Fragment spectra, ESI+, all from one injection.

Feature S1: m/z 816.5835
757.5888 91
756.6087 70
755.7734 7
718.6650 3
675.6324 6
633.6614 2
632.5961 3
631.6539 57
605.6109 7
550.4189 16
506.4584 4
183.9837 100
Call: Tentative composition C46H84NNaO7P+. Another ion of the same compound would help confirm this. Observed at 3278 s.

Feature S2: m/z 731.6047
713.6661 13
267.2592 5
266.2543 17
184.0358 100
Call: Composition C41H84N2O6P+; not identified further. Observed at 3284 s.

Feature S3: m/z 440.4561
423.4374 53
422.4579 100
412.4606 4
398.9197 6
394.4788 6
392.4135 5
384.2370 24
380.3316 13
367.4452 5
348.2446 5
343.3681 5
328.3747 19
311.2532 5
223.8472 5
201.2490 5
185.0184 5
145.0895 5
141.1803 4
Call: Tentative composition C27H58N3O+. A better scan would help confirm this. Much of the strong signal is not assigned to this ion. Observed at 3298 s.

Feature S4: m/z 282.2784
282.2791 100 C18H36NO+ (precursor)
265.2524 33 C18H33O+
247.2420 36 C18H31+
163.1481 7
156.1382 5 C9H18NO+
149.1324 11 C11H17+
142.1226 7 C8H16NO+
135.1168 12 C10H15+
128.1069 9 C7H14NO+
125.0960 5 C8H13O+
123.1168 5 C9H15+
121.1011 8 C9H13+
114.0912 11 C6H12NO+
111.1167 10 C8H15+
109.1010 7 C8H13+
100.0755 6 C5H10NO+
97.1009 13 C7H13+
95.0852 8 C7H11+
Call: Tentatively the lipid FA 18:1 amide (C18H35NO, [M+H]+). Observed at 3277 s.

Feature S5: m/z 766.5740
707.6111 4
626.2645 3
625.5994 87
526.4234 10
480.4900 3
184.0273 100 C8H9O3P+•
Call: Probably PC 36:3, C44H82NO8P, as [M+H-H2O]+. A better scan would help confirm this. Observed at 3295 s.

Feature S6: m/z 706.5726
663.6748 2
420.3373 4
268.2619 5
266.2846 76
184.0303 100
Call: Tentative composition C39H81NO7P+. A better scan would help confirm this. Observed at 3328 s.

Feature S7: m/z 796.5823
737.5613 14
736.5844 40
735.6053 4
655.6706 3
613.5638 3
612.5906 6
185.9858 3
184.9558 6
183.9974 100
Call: Tentative composition C45H83NO8P+. A better scan would help confirm this. Much of the strong signal is not assigned to this ion. Observed at 3281 s.

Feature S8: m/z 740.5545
740.5562 21 C40H80NNaO7P+ (precursor)
681.4822 100 C37H71NaO7P+
557.4904 17
535.5082 34 C35H67O3+
184.0733 4
146.9818 23 C2H5NaO4P+
Call: Tentatively the lipid PC O-32:1 (C40H80NO7P, [M+Na]+). Observed at 3297 s.

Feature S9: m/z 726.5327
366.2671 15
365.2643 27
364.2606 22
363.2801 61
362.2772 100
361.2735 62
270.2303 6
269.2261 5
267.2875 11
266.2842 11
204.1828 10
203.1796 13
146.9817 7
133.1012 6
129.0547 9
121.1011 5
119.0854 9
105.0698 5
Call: Tentative composition C41H75NO7P+. Likely class: Glycerophospholipids. What was isolated is the M+2 isotope of that ion. Observed at 3316 s.

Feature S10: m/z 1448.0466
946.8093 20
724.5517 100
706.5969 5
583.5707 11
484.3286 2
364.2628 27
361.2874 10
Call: Composition C82H149N2O14P2+; not identified further. Another ion of the same compound would help confirm this. Much of the strong signal is not assigned to this ion. Observed at 3322 s.

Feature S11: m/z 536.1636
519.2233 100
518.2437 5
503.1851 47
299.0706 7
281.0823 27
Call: Likely siloxane background ion. A better scan would help confirm this. Observed at 3326 s.

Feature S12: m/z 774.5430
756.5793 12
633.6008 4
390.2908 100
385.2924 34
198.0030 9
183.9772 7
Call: Tentative composition C45H77NO7P+. A better scan would help confirm this. Observed at 3326 s.

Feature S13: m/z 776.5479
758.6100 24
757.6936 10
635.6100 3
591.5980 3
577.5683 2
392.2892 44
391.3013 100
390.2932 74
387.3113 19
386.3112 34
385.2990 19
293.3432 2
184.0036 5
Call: Tentative composition C45H77NO7P+. What was isolated is the M+2 isotope of that ion. Observed at 3302 s.

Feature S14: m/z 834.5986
775.6390 13
774.6662 10
747.7064 15
651.6252 4
649.7034 4
184.0152 100 C7H7NO3P+
Call: Probably PC 40:6, C48H84NO8P, as [M+H]+. Observed at 3279 s.

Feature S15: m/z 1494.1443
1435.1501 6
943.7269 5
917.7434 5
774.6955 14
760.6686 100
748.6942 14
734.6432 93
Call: Tentative composition C80H164N2NaO16P2+. Another ion of the same compound would help confirm this. Much of the strong signal is not assigned to this ion. Observed at 3307 s.

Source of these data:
Source: Homo sapiens
Acquired on: LTQ Orbitrap Velos
Preparation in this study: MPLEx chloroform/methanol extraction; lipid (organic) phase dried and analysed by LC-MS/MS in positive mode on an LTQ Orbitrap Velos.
Material: Calu-3 2B4 cells
Time: 12 hours
Treatment: MERS-CoV expressing RFP infection
Method: lipidomics, positive mode
Project: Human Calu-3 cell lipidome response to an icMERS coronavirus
